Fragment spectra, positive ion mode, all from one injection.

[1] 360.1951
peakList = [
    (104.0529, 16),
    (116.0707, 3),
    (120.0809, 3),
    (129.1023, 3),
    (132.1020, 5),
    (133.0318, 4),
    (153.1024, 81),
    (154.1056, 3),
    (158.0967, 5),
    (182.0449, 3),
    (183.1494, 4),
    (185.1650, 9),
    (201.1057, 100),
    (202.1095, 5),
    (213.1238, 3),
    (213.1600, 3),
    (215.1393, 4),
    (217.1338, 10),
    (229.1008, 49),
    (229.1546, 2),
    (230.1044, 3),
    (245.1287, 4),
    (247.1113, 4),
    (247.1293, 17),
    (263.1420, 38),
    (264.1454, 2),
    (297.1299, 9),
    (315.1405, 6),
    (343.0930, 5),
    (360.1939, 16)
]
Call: Ion C16H30N3O4S+, likely [M+H]+ of C16H29N3O4S; structure open. Retention 2.4 min.
Annotated peaks: 360.1939: C16H30N3O4S+ precursor; 263.1420: C11H23N2O3S+ (loss of C5H7NO); 229.1008: C10H17N2O2S+; 217.1338: C13H17N2O+; 201.1057: C9H17N2OS+; 185.1650: C10H21N2O+; 183.1494: C10H19N2O+; 158.0967: C11H12N+; 153.1024: C8H13N2O+; 133.0318: C5H9O2S+; 132.1020: C6H14NO2+; 104.0529: C4H10NS+

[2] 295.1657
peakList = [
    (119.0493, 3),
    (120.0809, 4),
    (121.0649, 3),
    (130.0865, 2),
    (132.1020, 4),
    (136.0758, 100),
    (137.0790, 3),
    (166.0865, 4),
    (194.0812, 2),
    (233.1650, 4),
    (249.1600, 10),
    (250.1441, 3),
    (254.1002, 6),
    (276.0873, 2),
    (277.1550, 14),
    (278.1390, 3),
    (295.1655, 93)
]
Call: Ion C15H23N2O4+, likely [M+H]+ of C15H22N2O4; structure open. Retention 2.4 min.
Annotated peaks: 295.1655: C15H23N2O4+ precursor; 277.1550: C15H21N2O3+ (loss of H2O); 249.1600: C14H21N2O2+ (loss of CH2O2); 233.1650: C14H21N2O+ (loss of CH2O3); 166.0865: C9H12NO2+; 136.0758: C8H10NO+
Candidates for C15H22N2O4 [M+H]+, with the chance of each: H-Tyr-Ile-OH, CCC(C)C(NC(=O)C(N)Cc1ccc(O)cc1)C(=O)O (0.23); H-Tyr-Leu-OH, CC(C)CC(NC(=O)C(N)Cc1ccc(O)cc1)C(=O)O (0.12); other (0.65)

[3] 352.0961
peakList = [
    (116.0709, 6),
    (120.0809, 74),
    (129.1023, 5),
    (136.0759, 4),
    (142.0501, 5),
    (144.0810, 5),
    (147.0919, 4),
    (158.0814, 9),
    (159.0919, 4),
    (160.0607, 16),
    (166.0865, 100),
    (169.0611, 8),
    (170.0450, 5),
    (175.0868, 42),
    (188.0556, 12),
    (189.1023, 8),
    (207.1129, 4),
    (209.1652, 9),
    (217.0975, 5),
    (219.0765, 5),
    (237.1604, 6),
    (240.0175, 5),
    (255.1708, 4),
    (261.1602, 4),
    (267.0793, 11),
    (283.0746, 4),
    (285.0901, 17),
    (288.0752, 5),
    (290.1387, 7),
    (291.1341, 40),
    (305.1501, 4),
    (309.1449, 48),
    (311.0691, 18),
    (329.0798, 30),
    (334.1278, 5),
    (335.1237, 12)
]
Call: Fragments with one fitting formula: 170.0450 C7H8NO4+, 169.0611 C7H9N2O3+, 160.0607 C6H10NO4+, 158.0814 C7H12NO3+, 116.0709 C5H10NO2+. Retention 2.4 min.

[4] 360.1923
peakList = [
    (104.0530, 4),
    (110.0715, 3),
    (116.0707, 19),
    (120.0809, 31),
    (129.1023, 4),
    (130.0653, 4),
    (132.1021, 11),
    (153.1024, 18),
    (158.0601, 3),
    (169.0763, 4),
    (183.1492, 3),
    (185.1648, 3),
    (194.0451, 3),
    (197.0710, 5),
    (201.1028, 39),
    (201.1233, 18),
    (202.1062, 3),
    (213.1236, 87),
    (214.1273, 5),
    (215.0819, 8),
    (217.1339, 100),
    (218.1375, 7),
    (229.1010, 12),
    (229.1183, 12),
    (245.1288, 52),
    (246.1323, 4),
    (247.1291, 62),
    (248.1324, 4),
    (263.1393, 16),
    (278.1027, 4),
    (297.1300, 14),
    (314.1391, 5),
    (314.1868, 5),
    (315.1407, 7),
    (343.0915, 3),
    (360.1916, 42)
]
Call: Likely Phe-Pro-Pro, NC(Cc1ccccc1)C(=O)N1CCCC1C(=O)N1CCCC1C(=O)O or a close isomer (C19H25N3O4, [M+H]+). Likely class: Polypeptides. Retention 2.5 min.
Annotated peaks: 360.1916: C19H26N3O4+ precursor; 314.1868: C18H24N3O2+ (loss of CH2O2); 314.1391: C18H20NO4+ (loss of CH6N2); 263.1393: C14H19N2O3+ (loss of C5H7NO); 245.1288: C14H17N2O2+; 229.1183: C10H17N2O4+; 229.1010: C18H13+; 217.1339: C13H17N2O+; 215.0819: C12H11N2O2+; 213.1236: C10H17N2O3+; 201.1233: C9H17N2O3+; 201.1028: C12H13N2O+; 197.0710: C12H9N2O+; 169.0763: C11H9N2+; 153.1024: C8H13N2O+; 132.1021: C6H14NO2+; 116.0707: C5H10NO2+
Candidates for C19H25N3O4 [M+H]+, with the chance of each: Phe-Pro-Pro, NC(Cc1ccccc1)C(=O)N1CCCC1C(=O)N1CCCC1C(=O)O (0.73); Pro-Phe-Pro, O=C(NC(Cc1ccccc1)C(=O)N1CCCC1C(=O)O)C1CCCN1 (0.06); other (0.21)

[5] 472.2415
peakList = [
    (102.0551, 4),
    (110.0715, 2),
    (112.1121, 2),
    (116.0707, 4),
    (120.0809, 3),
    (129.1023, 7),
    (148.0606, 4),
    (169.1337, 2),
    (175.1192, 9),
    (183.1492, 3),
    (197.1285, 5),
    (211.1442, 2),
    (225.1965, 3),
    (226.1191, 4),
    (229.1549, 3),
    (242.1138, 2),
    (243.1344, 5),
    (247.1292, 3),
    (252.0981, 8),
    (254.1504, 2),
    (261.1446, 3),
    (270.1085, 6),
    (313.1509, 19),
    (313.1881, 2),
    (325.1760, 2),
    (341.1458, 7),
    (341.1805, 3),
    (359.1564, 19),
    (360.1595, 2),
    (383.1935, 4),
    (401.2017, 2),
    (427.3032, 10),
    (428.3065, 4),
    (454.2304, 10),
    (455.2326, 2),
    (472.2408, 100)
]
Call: Ion formula probably C20H34N5O8+. This scan alone may not settle the call. Retention 2.5 min.
Annotated peaks: 472.2408: C20H34N5O8+ precursor; 454.2304: C20H32N5O7+ (loss of H2O); 383.1935: C17H27N4O6+ (loss of C3H7NO2); 359.1564: C14H23N4O7+; 341.1458: C14H21N4O6+; 325.1760: C16H25N2O5+; 313.1881: C14H25N4O4+; 313.1509: C13H21N4O5+; 270.1085: C11H16N3O5+; 261.1446: C11H21N2O5+; 254.1504: C12H20N3O3+; 252.0981: C11H14N3O4+; 247.1292: C10H19N2O5+; 243.1344: C11H19N2O4+; 242.1138: C10H16N3O4+; 229.1549: C11H21N2O3+; 226.1191: C10H16N3O3+; 225.1965: C13H25N2O+; 211.1442: C11H19N2O2+; 197.1285: C10H17N2O2+; 183.1492: C10H19N2O+; 175.1192: C6H15N4O2+; 169.1337: C9H17N2O+; 148.0606: C5H10NO4+; 129.1023: C6H13N2O+; 116.0707: C5H10NO2+; 112.1121: C7H14N+; 110.0715: C5H8N3+; 102.0551: C4H8NO2+

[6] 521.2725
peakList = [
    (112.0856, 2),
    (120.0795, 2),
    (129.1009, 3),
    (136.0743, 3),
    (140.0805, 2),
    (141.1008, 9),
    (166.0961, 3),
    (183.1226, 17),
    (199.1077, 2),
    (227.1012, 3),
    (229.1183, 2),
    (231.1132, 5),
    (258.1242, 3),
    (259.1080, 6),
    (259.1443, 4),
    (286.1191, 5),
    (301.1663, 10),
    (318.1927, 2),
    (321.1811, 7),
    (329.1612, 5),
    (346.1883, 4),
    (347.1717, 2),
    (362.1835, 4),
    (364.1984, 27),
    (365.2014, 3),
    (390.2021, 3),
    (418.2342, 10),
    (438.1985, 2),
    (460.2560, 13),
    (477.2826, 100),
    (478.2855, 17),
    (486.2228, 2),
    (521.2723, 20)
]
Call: Ion formula probably C24H37N6O7+. Retention 2.6 min.
Annotated peaks: 521.2723: C24H37N6O7+ precursor; 477.2826: C23H37N6O5+ (loss of CO2); 460.2560: C23H34N5O5+ (loss of CH3NO2); 418.2342: C22H32N3O5+; 364.1984: C17H26N5O4+; 362.1835: C17H24N5O4+; 329.1612: C17H21N4O3+; 321.1811: C17H25N2O4+; 301.1663: C16H21N4O2+; 286.1191: C15H16N3O3+; 259.1443: C15H19N2O2+; 259.1080: C14H15N2O3+; 231.1132: C13H15N2O2+

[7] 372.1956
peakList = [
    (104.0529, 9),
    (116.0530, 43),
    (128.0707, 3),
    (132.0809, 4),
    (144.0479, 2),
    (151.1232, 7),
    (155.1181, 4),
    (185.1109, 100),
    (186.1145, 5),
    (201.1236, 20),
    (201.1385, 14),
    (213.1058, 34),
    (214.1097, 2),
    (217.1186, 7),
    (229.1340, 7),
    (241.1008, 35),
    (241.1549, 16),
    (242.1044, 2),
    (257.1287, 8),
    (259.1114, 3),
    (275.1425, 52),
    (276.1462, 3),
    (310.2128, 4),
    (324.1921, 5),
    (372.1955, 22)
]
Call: Ion C17H30N3O4S+, likely [M+H]+ of C17H29N3O4S; structure open. This scan alone may not settle the call. Retention 2.6 min.
Annotated peaks: 372.1955: C17H30N3O4S+ precursor; 324.1921: C16H26N3O4+ (loss of CH4S); 310.2128: C16H28N3O3+ (loss of CH2OS); 275.1425: C12H23N2O3S+ (loss of C5H7NO); 257.1287: C15H17N2O2+; 241.1549: C12H21N2O3+; 241.1008: C11H17N2O2S+; 229.1340: C14H17N2O+; 217.1186: C9H17N2O4+; 213.1058: C10H17N2OS+; 201.1385: C13H17N2+; 201.1236: C9H17N2O3+; 185.1109: C9H17N2S+; 151.1232: C9H15N2+; 116.0530: C5H10NS+; 104.0529: C4H10NS+

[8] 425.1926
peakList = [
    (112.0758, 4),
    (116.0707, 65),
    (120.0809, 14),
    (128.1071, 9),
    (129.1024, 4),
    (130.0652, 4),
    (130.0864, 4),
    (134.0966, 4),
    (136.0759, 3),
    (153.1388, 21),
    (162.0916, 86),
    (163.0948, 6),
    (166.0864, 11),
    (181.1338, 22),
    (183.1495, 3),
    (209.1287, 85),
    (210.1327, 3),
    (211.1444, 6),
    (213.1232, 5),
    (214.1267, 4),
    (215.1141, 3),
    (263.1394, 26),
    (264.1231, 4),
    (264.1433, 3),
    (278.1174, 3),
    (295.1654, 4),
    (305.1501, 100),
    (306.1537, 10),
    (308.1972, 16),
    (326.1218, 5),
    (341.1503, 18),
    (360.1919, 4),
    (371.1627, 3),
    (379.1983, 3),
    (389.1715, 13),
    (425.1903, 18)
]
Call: Ion C20H29N2O8+, likely [M+H]+ of C20H28N2O8; structure open. Retention 2.6 min.
Annotated peaks: 425.1903: C20H29N2O8+ precursor; 389.1715: C20H25N2O6+ (loss of 2 H2O); 341.1503: C19H21N2O4+ (loss of CH8O4); 305.1501: C16H21N2O4+; 295.1654: C15H23N2O4+; 264.1231: C14H18NO4+; 263.1394: C14H19N2O3+; 213.1232: C10H17N2O3+; 211.1444: C11H19N2O2+; 209.1287: C11H17N2O2+; 181.1338: C10H17N2O+; 166.0864: C9H12NO2+; 162.0916: C10H12NO+; 153.1388: C9H17N2+; 130.0864: C6H12NO2+; 130.0652: C9H8N+; 129.1024: C6H13N2O+; 128.1071: C7H14NO+; 116.0707: C5H10NO2+

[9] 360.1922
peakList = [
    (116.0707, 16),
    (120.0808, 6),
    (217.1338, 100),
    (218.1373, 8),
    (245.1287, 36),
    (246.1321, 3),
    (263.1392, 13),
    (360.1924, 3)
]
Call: Likely Pro-Phe-Pro, O=C(NC(Cc1ccccc1)C(=O)N1CCCC1C(=O)O)C1CCCN1 or a close isomer (C19H25N3O4, [M+H]+). Retention 2.6 min.
Annotated peaks: 360.1924: C19H26N3O4+ precursor; 263.1392: C14H19N2O3+ (loss of C5H7NO); 245.1287: C14H17N2O2+; 217.1338: C13H17N2O+; 116.0707: C5H10NO2+
Candidates for C19H25N3O4 [M+H]+, with the chance of each: Pro-Phe-Pro, O=C(NC(Cc1ccccc1)C(=O)N1CCCC1C(=O)O)C1CCCN1 (0.73); Phe-Pro-Pro, NC(Cc1ccccc1)C(=O)N1CCCC1C(=O)N1CCCC1C(=O)O (0.08); other (0.19)

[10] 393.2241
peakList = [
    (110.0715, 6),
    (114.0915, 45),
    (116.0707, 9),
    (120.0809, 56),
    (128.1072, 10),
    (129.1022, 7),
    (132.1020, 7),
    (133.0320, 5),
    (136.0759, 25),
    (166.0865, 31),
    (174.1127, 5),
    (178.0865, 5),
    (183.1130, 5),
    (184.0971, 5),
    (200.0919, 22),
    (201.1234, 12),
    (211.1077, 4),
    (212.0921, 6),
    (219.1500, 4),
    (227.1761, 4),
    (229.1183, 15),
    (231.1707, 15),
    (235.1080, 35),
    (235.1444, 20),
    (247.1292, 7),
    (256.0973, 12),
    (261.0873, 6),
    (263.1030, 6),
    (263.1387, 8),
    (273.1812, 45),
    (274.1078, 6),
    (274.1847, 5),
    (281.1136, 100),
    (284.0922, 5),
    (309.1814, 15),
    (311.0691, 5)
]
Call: Ion formula probably C17H33N2O8+. This ion alone may not settle the call. Retention 2.7 min.
Annotated peaks: 309.1814: C16H25N2O4+ (loss of CH8O4); 273.1812: C13H25N2O4+; 263.1387: C14H19N2O3+; 247.1292: C10H19N2O5+; 231.1707: C11H23N2O3+; 229.1183: C10H17N2O4+; 227.1761: C12H23N2O2+; 212.0921: C10H14NO4+; 211.1077: C10H15N2O3+; 201.1234: C9H17N2O3+; 200.0919: C9H14NO4+; 184.0971: C9H14NO3+; 183.1130: C9H15N2O2+; 178.0865: C10H12NO2+; 174.1127: C8H16NO3+; 166.0865: C9H12NO2+; 136.0759: C8H10NO+; 132.1020: C6H14NO2+; 129.1022: C6H13N2O+; 128.1072: C7H14NO+; 116.0707: C5H10NO2+; 114.0915: C6H12NO+

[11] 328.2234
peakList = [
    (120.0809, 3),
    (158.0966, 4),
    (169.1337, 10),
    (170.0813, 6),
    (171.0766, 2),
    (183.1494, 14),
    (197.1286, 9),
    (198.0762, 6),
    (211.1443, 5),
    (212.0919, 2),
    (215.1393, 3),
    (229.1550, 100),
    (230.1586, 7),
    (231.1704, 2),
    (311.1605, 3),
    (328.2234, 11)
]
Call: Ion C16H30N3O4+, likely [M+H]+ of C16H29N3O4; structure open. Likely class: Carboxylic acids and derivatives. Retention 2.7 min.
Annotated peaks: 328.2234: C16H30N3O4+ precursor; 229.1550: C11H21N2O3+ (loss of C5H9NO); 211.1443: C11H19N2O2+; 198.0762: C9H12NO4+; 197.1286: C10H17N2O2+; 183.1494: C10H19N2O+; 170.0813: C8H12NO3+; 169.1337: C9H17N2O+; 158.0966: C11H12N+
Candidates for C16H29N3O4 [M+H]+, with the chance of each: Diprotin B, CC(C)CC(NC(=O)C1CCCN1C(=O)C(N)C(C)C)C(=O)O (0.19); CCC(C)C(NC(=O)C1CCCN1C(=O)C(N)C(C)C)C(=O)O (0.09); other (0.72)

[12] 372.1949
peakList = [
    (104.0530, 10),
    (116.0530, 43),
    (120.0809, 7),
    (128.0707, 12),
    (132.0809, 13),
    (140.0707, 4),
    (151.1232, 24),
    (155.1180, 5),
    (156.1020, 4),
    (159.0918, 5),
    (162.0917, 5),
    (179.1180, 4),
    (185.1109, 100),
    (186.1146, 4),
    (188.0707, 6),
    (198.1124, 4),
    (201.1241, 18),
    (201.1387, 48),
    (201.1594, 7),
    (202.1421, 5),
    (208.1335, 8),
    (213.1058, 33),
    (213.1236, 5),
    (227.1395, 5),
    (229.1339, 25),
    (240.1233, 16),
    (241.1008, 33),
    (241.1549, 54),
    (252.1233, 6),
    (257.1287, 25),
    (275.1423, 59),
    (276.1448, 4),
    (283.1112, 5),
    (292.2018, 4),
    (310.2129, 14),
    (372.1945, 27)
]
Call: Ion formula probably C17H30N3O4S+. This scan alone may not settle the call. Retention 2.7 min.
Annotated peaks: 372.1945: C17H30N3O4S+ precursor; 310.2129: C16H28N3O3+ (loss of CH2OS); 283.1112: C13H19N2O3S+ (loss of C4H11NO); 275.1423: C12H23N2O3S+ (loss of C5H7NO); 257.1287: C15H17N2O2+; 252.1233: C13H18NO4+; 241.1549: C12H21N2O3+; 241.1008: C11H17N2O2S+; 240.1233: C12H18NO4+; 229.1339: C14H17N2O+; 227.1395: C11H19N2O3+; 213.1236: C10H17N2O3+; 213.1058: C10H17N2OS+; 208.1335: C12H18NO2+; 201.1594: C10H21N2O2+; 201.1387: C13H17N2+; 201.1241: C9H17N2O3+; 198.1124: C10H16NO3+; 188.0707: C11H10NO2+; 185.1109: C9H17N2S+; 179.1180: C10H15N2O+; 162.0917: C10H12NO+; 159.0918: C10H11N2+; 156.1020: C8H14NO2+; 155.1180: C8H15N2O+; 151.1232: C9H15N2+; 132.0809: C9H10N+; 128.0707: C6H10NO2+; 116.0530: C5H10NS+; 104.0530: C4H10NS+

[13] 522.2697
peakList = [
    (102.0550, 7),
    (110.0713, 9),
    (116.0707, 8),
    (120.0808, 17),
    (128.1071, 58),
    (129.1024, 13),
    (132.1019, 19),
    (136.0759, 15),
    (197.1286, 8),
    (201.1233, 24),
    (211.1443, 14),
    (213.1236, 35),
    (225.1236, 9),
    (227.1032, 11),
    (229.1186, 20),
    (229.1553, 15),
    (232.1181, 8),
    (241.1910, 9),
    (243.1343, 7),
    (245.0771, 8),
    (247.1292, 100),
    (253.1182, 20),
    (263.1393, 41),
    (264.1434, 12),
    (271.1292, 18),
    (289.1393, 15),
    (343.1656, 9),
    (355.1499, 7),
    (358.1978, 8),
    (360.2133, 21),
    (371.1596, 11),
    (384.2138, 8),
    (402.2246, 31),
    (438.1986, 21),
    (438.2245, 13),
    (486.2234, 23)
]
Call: Ion formula probably C27H40NO9+. The call may need more than this one scan. Some main peaks are unassigned, so the spectrum may be mixed. Retention 2.8 min.

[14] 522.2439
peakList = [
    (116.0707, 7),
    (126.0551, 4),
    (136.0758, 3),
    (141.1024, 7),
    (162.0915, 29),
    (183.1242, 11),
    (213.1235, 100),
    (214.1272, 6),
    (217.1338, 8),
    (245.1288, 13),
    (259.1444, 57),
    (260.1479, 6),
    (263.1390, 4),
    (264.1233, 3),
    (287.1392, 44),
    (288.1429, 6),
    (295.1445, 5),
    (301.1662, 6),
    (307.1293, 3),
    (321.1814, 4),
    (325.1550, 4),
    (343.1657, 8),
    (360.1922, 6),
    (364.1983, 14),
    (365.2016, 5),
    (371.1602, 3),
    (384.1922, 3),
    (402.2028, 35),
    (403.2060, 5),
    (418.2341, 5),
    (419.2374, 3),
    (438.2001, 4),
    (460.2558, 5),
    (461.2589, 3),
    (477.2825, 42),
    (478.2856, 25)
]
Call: Ion formula probably C25H36N3O9+. Retention 2.8 min.
Annotated peaks: 418.2341: C22H32N3O5+; 402.2028: C21H28N3O5+; 364.1983: C16H30NO8+; 360.1922: C19H26N3O4+; 343.1657: C19H23N2O4+; 325.1550: C19H21N2O3+; 295.1445: C18H19N2O2+; 287.1392: C16H19N2O3+; 259.1444: C15H19N2O2+; 245.1288: C14H17N2O2+; 217.1338: C13H17N2O+; 213.1235: C10H17N2O3+; 162.0915: C10H12NO+; 141.1024: C7H13N2O+; 116.0707: C5H10NO2+

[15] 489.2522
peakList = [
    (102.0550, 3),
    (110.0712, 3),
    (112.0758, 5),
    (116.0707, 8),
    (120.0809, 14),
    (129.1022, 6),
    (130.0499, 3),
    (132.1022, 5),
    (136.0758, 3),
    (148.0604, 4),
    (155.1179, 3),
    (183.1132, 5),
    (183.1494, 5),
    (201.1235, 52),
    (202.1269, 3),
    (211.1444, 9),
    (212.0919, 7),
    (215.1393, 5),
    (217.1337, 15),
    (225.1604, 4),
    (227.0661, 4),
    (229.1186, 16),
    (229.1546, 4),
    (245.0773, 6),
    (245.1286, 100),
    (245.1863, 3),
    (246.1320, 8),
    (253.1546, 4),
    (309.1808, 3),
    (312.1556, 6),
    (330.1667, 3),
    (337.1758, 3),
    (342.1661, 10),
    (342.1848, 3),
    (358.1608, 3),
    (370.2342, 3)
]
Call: Possibly a dimer of the ion at 245.1286. Fragments with one fitting formula: 132.1022 C6H14NO2+, 129.1022 C6H13N2O+, 116.0707 C5H10NO2+. Retention 2.9 min.

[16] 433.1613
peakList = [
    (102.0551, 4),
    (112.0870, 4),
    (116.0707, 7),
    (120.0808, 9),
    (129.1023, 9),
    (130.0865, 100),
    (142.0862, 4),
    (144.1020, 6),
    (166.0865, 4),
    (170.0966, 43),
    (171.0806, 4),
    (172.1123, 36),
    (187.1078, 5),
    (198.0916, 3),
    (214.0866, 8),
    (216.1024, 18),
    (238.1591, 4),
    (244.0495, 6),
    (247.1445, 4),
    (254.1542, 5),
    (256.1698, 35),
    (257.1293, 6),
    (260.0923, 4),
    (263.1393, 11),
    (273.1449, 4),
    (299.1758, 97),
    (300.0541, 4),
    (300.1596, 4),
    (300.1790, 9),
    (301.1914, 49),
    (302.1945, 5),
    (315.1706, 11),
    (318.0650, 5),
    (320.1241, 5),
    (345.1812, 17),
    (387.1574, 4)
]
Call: Candidate ion formulas, none certain: C21H25N2O8+ 0.90. Top candidate: [M+H]+ of C21H24N2O8. Assuming C21H25N2O8+: assigned ions: 345.1812 C19H25N2O4+, 315.1706 C18H23N2O3+, 301.1914 C18H25N2O2+, 299.1758 C18H23N2O2+, 263.1393 C14H19N2O3+, 257.1293 C15H17N2O2+, 256.1698 C17H22NO+, 254.1542 C17H20NO+, 247.1445 C14H19N2O2+, 216.1024 C13H14NO2+, 214.0866 C13H12NO2+, 187.1078 C8H15N2O3+, 172.1123 C12H14N+, 170.0966 C12H12N+, 166.0865 C9H12NO2+, 144.1020 C7H14NO2+, 130.0865 C6H12NO2+, 129.1023 C6H13N2O+, 116.0707 C5H10NO2+. Retention 2.9 min.

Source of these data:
Species: Lysinibacillus sp. YR326
Acquired on: Q Exactive
Run details: extract: methanol-water (1:1); method: C18 reverse phase, positive mode, Q Exactive; strain: Lysinibacillus sp. YR326; medium: R2A; material: culture supernatant
Data set: Populus trees 153 microbial isolates
Keywords: Populus tree, Plant-microbiome
Accession: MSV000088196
